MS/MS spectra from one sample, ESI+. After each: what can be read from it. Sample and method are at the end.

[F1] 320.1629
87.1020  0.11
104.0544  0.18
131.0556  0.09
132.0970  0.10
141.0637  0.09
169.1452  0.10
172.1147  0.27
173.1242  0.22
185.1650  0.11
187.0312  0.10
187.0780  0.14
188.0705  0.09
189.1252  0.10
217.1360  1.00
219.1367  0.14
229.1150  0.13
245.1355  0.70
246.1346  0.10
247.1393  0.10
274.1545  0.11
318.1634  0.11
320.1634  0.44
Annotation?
Ion formula probably C13H26N3O4S+. (p = 0.58). RT 77 s.
Candidates for C13H25N3O4S [M+H]+, with the chance of each: Met-Leu-Gly, CSCCC(N)C(=O)NC(CC(C)C)C(=O)NCC(=O)O (0.38); Met-Ile-Gly, CCC(C)C(NC(=O)C(N)CCSC)C(=O)NCC(=O)O (0.04); other (0.58)
Peak assignments: 320.1634 = C13H26N3O4S+ precursor; 217.1360 = C10H21N2OS+; 187.0780 = C9H15O2S+; 185.1650 = C10H21N2O+; 172.1147 = C9H18NS+; 104.0544 = C4H10NS+

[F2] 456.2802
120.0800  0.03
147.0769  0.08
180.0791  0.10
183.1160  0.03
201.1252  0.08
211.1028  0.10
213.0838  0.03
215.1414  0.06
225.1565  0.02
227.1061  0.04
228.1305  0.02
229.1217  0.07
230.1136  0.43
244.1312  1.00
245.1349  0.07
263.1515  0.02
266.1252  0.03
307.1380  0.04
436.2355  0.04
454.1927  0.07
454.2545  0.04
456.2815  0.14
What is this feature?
Ion formula probably C21H38N5O6+. (p = 0.58). RT 80 s.
Peak assignments: 456.2815 = C21H38N5O6+ precursor; 230.1136 = C9H16N3O4+; 229.1217 = C15H17O2+; 215.1414 = C15H19O+; 211.1028 = C5H15N4O5+; 180.0791 = C13H10N+; 147.0769 = C5H11N2O3+

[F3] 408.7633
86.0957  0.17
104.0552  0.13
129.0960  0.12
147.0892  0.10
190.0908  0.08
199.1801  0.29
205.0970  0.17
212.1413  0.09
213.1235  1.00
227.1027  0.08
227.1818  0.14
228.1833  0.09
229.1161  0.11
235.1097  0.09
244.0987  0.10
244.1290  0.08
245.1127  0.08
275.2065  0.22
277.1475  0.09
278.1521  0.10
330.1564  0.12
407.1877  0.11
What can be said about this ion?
Small ions: 86.0957 C5H12N+. RT 81 s.

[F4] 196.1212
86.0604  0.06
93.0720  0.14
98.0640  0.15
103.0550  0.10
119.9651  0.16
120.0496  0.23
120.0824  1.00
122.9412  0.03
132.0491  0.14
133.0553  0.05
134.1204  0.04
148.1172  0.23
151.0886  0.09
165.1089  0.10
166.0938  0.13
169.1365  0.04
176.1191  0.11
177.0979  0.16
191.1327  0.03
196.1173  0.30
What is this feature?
Mass differences fit CH4S to 148.1172. RT 83 s.

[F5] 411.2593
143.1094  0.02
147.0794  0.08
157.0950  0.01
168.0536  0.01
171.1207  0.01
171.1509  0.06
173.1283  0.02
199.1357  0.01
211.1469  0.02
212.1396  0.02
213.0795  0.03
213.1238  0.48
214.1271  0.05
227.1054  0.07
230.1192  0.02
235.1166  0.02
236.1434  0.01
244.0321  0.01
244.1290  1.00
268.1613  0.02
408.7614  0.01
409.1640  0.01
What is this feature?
[M+H]+ of C20H34N4O5; probably CC(C)C(N)C(=O)NC(C(=O)N1CCCC1C(=O)N1CCCC1C(=O)O)C(C)C or a near isomer. (p = 0.73). RT 88 s.
Candidates for C20H34N4O5 [M+H]+, with the chance of each: CC(C)C(N)C(=O)NC(C(=O)N1CCCC1C(=O)N1CCCC1C(=O)O)C(C)C (0.73); other (0.27)
Peak assignments: 244.1290 = C10H18N3O4+; 213.1238 = C10H17N2O3+; 171.1509 = C9H19N2O+; 147.0794 = C10H11O+

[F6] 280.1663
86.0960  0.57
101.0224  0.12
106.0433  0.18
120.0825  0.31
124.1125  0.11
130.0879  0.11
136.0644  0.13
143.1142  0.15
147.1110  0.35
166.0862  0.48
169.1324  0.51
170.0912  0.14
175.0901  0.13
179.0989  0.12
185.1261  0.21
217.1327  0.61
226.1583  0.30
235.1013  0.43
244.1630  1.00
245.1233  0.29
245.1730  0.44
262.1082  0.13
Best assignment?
Small ions: 147.1110 C6H15N2O2+, 130.0879 C6H12NO2+, 124.1125 C8H14N+, 86.0960 C5H12N+. RT 89 s.

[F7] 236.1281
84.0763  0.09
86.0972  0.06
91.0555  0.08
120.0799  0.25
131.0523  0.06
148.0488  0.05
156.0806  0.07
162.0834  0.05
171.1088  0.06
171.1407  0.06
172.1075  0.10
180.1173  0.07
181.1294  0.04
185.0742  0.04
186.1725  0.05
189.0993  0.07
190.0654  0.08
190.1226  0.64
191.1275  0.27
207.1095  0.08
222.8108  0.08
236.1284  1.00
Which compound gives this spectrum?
Likely formula C13H17NO3 ([M+H]+, ion C13H18NO3+). (p = 0.83). RT 89 s.
Candidates for C13H17NO3 [M+H]+, with the chance of each: O=C(C(O)c1ccccc1)N1CCCC1CO (0.07); 2-(4-oxobutylamino)-3-phenylpropanoic acid, O=CCCCNC(Cc1ccccc1)C(=O)O (0.04); other (0.89)
Peak assignments: 236.1284 = C13H18NO3+ precursor; 190.1226 = C12H16NO+ loss of CH2O2; 156.0806 = C11H10N+ loss of C2H8O3; 120.0799 = C8H10N+; 91.0555 = C7H7+; 86.0972 = C5H12N+

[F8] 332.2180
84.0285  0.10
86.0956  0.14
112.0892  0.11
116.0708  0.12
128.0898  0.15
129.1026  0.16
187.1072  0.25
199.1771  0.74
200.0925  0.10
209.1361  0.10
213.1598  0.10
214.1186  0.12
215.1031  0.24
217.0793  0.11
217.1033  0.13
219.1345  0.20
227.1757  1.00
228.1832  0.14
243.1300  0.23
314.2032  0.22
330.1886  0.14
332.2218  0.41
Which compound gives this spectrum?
Ion formula probably C15H30N3O5+. (p = 0.58). RT 89 s.
Candidates for C15H29N3O5 [M+H]+, with the chance of each: Leu-Leu-Ser, CC(C)CC(N)C(=O)NC(CC(C)C)C(=O)NC(CO)C(=O)O (0.11); Ile-Ile-Ser, CCC(C)C(N)C(=O)NC(C(=O)NC(CO)C(=O)O)C(C)CC (0.07); Ile-Leu-Ser, CCC(C)C(N)C(=O)NC(CC(C)C)C(=O)NC(CO)C(=O)O (0.07); Leu-Ile-Ser, CCC(C)C(NC(=O)C(N)CC(C)C)C(=O)NC(CO)C(=O)O (0.06); Ile-Ser-Ile, CCC(C)C(N)C(=O)NC(CO)C(=O)NC(C(=O)O)C(C)CC (0.03); other (0.66)
Peak assignments: 314.2032 = C15H28N3O4+ loss of H2O; 227.1757 = C12H23N2O2+; 219.1345 = C9H19N2O4+; 217.0793 = C8H13N2O5+; 215.1031 = C9H15N2O4+; 214.1186 = C9H16N3O3+; 213.1598 = C11H21N2O2+; 200.0925 = C9H14NO4+; 187.1072 = C8H15N2O3+; 129.1026 = C6H13N2O+; 116.0708 = C5H10NO2+; 86.0956 = C5H12N+

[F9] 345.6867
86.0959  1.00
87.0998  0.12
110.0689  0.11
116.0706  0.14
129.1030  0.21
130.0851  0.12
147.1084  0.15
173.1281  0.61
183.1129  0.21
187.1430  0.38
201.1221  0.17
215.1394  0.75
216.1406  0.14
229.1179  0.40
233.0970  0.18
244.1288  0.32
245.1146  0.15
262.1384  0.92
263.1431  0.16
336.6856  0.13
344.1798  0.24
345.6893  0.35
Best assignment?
Small ions: 116.0706 C5H10NO2+, 86.0959 C5H12N+. RT 90 s.

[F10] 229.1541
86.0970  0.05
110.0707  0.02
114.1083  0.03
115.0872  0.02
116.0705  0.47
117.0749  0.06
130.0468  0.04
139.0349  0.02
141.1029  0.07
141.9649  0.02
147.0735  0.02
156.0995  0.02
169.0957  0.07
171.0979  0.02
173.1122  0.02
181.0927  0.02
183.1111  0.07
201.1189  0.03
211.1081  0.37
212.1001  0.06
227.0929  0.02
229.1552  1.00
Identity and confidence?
Ion formula probably C11H21N2O3+. (p = 0.69). RT 90 s.
Candidates for C11H20N2O3 [M+H]+, with the chance of each: H-Ile-Pro-OH, CCC(C)C(N)C(=O)N1CCCC1C(=O)O (0.12); Leucylproline, CC(C)CC(N)C(=O)N1CCCC1C(=O)O (0.11); other (0.77)
Peak assignments: 229.1552 = C11H21N2O3+ precursor; 183.1111 = C9H15N2O2+ loss of C2H6O; 169.0957 = C8H13N2O2+ loss of C3H8O; 141.1029 = C7H13N2O+ loss of C4H8O2; 116.0705 = C5H10NO2+; 115.0872 = C5H11N2O+; 86.0970 = C5H12N+

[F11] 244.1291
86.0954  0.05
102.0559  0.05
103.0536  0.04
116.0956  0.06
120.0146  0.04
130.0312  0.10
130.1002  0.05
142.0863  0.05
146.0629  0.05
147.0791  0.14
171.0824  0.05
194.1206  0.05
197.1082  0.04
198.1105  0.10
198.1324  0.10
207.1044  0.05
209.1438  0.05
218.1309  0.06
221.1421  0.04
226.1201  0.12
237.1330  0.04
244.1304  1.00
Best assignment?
Mass differences fit H2O to 226.1201. Small ions: 102.0559 C4H8NO2+, 86.0954 C5H12N+. RT 92 s.

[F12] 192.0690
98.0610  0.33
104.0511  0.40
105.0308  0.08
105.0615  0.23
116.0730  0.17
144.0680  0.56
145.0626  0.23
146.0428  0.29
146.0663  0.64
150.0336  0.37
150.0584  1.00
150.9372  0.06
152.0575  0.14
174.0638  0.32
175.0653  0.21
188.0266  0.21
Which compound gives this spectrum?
Composition C7H14NO3S+; not identified further. This scan alone may not settle the call. RT 92 s.

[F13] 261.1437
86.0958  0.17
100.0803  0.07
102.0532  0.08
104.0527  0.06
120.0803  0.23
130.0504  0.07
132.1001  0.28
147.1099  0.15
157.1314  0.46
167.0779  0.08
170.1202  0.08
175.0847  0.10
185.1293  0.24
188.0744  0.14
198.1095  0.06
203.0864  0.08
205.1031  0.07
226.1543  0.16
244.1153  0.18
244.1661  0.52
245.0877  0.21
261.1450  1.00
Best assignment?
Composition C11H21N2O5+; not identified further. This scan alone may not settle the call. RT 93 s.

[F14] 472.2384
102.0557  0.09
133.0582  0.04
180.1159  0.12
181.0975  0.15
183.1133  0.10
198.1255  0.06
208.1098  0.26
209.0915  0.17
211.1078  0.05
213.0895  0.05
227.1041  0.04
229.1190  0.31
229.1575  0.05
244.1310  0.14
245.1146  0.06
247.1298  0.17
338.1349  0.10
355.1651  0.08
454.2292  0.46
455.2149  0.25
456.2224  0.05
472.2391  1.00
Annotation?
Likely formula C20H33N5O8 ([M+H]+, ion C20H34N5O8+). (p = 0.77). RT 95 s.
Peak assignments: 472.2391 = C20H34N5O8+ precursor; 455.2149 = C20H31N4O8+ loss of NH3; 454.2292 = C20H32N5O7+ loss of H2O; 338.1349 = C15H20N3O6+; 229.1575 = C16H21O+; 229.1190 = C10H17N2O4+; 213.0895 = C14H13O2+; 211.1078 = C10H15N2O3+; 209.0915 = C10H13N2O3+; 183.1133 = C9H15N2O2+; 181.0975 = C9H13N2O2+; 102.0557 = C4H8NO2+

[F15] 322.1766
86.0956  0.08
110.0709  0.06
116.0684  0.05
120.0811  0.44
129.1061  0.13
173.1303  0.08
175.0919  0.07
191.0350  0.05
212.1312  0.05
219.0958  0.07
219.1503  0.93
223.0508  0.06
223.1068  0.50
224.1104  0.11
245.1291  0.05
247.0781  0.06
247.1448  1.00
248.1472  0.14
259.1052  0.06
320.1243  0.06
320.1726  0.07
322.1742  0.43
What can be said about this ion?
[M+H]+ of C16H23N3O4; probably Val-Phe-Gly, CC(C)C(N)C(=O)NC(Cc1ccccc1)C(=O)NCC(=O)O or a near isomer. (p = 0.73). RT 96 s.
Candidates for C16H23N3O4 [M+H]+, with the chance of each: Val-Phe-Gly, CC(C)C(N)C(=O)NC(Cc1ccccc1)C(=O)NCC(=O)O (0.73); other (0.27)
Peak assignments: 259.1052 = C14H15N2O3+ loss of C2H9NO; 247.1448 = C14H19N2O2+ loss of C2H5NO2; 245.1291 = C14H17N2O2+ loss of C2H7NO2; 223.1068 = C11H15N2O3+ loss of C5H9NO; 219.1503 = C13H19N2O+; 191.0350 = C10H7O4+; 173.1303 = C13H17+; 120.0811 = C8H10N+; 110.0709 = C5H8N3+; 86.0956 = C5H12N+

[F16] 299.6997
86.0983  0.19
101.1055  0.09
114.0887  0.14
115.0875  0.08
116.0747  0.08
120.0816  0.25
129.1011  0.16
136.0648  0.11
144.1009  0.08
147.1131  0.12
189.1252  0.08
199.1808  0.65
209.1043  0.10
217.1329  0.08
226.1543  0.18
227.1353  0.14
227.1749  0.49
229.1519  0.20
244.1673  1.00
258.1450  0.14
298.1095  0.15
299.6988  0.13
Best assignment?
No confident match or formula. RT 102 s.

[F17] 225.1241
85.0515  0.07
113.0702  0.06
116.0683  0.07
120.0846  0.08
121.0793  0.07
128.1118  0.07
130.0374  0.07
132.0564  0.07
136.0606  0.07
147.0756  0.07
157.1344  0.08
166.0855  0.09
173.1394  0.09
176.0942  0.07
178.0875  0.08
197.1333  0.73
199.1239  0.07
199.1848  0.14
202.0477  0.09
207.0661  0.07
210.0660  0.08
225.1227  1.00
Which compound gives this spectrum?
Ion formula probably C11H17N2O3+. This scan alone may not settle the call. RT 105 s.

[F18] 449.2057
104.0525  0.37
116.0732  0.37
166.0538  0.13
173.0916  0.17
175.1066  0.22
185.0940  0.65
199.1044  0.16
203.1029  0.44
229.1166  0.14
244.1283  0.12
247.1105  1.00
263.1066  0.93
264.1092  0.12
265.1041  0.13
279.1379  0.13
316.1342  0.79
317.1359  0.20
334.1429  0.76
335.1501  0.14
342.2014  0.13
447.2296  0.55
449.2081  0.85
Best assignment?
Tentatively CSCCC(NC(=O)C(NC(=O)C(N)C(C)O)C(C)O)C(=O)N1CCCC1C(=O)O or a related isomer (C18H32N4O7S, [M+H]+). (p = 0.51). RT 106 s.
Candidates for C18H32N4O7S [M+H]+, with the chance of each: CSCCC(NC(=O)C(NC(=O)C(N)C(C)O)C(C)O)C(=O)N1CCCC1C(=O)O (0.38); other (0.62)
Peak assignments: 449.2081 = C18H33N4O7S+ precursor; 316.1342 = C13H22N3O4S+; 247.1105 = C10H19N2O3S+; 244.1283 = C10H18N3O4+; 203.1029 = C8H15N2O4+; 199.1044 = C4H15N4O5+; 175.1066 = C7H15N2O3+; 173.0916 = C7H13N2O3+; 166.0538 = C5H12NO3S+; 104.0525 = C4H10NS+

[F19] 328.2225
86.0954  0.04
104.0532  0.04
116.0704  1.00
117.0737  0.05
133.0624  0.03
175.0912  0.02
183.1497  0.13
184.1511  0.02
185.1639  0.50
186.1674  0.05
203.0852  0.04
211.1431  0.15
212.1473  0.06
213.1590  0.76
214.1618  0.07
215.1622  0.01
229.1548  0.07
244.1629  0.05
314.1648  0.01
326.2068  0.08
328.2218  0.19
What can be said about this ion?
Tentatively Ile-Val-Pro, CCC(C)C(N)C(=O)NC(C(=O)N1CCCC1C(=O)O)C(C)C or a related isomer (C16H29N3O4, [M+H]+). (p = 0.52). RT 125 s.
Candidates for C16H29N3O4 [M+H]+, with the chance of each: Val-Leu-Pro, CC(C)CC(NC(=O)C(N)C(C)C)C(=O)N1CCCC1C(=O)O (0.29); Val-Ile-Pro, CCC(C)C(NC(=O)C(N)C(C)C)C(=O)N1CCCC1C(=O)O (0.14); Ile-Val-Pro, CCC(C)C(N)C(=O)NC(C(=O)N1CCCC1C(=O)O)C(C)C (0.06); Leu-Val-Pro, CC(C)CC(N)C(=O)NC(C(=O)N1CCCC1C(=O)O)C(C)C (0.05); other (0.46)
Peak assignments: 328.2218 = C16H30N3O4+ precursor; 244.1629 = C11H22N3O3+ loss of C5H8O; 229.1548 = C11H21N2O3+ loss of C5H9NO; 213.1590 = C11H21N2O2+; 211.1431 = C11H19N2O2+; 185.1639 = C10H21N2O+; 183.1497 = C10H19N2O+; 116.0704 = C5H10NO2+

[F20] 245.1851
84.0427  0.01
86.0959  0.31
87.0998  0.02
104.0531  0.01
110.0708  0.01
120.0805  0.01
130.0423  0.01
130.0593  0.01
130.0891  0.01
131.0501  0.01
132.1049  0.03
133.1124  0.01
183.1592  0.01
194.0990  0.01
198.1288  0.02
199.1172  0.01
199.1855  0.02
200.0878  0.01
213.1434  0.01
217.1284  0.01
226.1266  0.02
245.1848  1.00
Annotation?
Likely formula C12H24N2O3 ([M+H]+, ion C12H25N2O3+). Likely class: Carboxylic acids and derivatives. This scan alone may not settle the call. (p = 0.84). RT 126 s.
Candidates for C12H24N2O3 [M+H]+, with the chance of each: Leucylleucine, CC(C)CC(N)C(=O)NC(CC(C)C)C(=O)O (0.10); H-Leu-Ile-OH, CCC(C)C(NC(=O)C(N)CC(C)C)C(=O)O (0.07); 2-(2-aminohexanoylamino)-4-methylpentanoic acid, CCCCC(N)C(=O)NC(CC(C)C)C(=O)O (0.03); other (0.80)
Peak assignments: 245.1848 = C12H25N2O3+ precursor; 120.0805 = C8H10N+; 86.0959 = C5H12N+

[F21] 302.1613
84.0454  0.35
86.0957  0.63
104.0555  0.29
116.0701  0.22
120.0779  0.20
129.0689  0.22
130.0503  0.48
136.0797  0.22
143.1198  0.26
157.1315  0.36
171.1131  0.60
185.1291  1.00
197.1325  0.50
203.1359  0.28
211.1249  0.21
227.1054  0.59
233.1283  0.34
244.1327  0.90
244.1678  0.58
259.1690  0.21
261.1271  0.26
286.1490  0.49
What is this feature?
Small ions: 116.0701 C5H10NO2+, 86.0957 C5H12N+, 84.0454 C4H6NO+. RT 131 s.

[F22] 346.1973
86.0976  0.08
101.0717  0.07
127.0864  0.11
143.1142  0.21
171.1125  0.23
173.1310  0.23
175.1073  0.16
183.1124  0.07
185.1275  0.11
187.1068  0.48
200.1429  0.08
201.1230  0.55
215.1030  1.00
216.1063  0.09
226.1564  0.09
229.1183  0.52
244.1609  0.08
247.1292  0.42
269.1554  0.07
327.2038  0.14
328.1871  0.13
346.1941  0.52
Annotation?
Ion formula probably C15H28N3O6+. (p = 0.61). RT 134 s.
Candidates for C15H27N3O6 [M+H]+, with the chance of each: Leu-Asp-Val, CC(C)CC(N)C(=O)NC(CC(=O)O)C(=O)NC(C(=O)O)C(C)C (0.21); Val-Asp-Leu, CC(C)CC(NC(=O)C(CC(=O)O)NC(=O)C(N)C(C)C)C(=O)O (0.11); Val-Asp-Ile, CCC(C)C(NC(=O)C(CC(=O)O)NC(=O)C(N)C(C)C)C(=O)O (0.09); other (0.59)
Peak assignments: 346.1941 = C15H28N3O6+ precursor; 328.1871 = C15H26N3O5+ loss of H2O; 247.1292 = C10H19N2O5+ loss of C5H9NO; 229.1183 = C10H17N2O4+; 226.1564 = C11H20N3O2+; 215.1030 = C9H15N2O4+; 201.1230 = C9H17N2O3+; 200.1429 = C14H18N+; 187.1068 = C8H15N2O3+; 185.1275 = C9H17N2O2+; 183.1124 = C9H15N2O2+; 175.1073 = C7H15N2O3+; 173.1310 = C13H17+; 171.1125 = C8H15N2O2+; 127.0864 = C6H11N2O+; 101.0717 = C4H9N2O+; 86.0976 = C5H12N+

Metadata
Source given for the study: Staphylococcus
Instrument: maXis
Preparation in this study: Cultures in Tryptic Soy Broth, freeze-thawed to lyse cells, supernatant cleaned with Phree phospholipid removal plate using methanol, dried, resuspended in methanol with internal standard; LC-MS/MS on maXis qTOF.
Material: bacterial culture supernatant extract
Setting: healthy human skin isolate
Medium: Tryptic Soy Broth
Extract: methanol
Project: Staphylococcus healthy skin isolates
Accession: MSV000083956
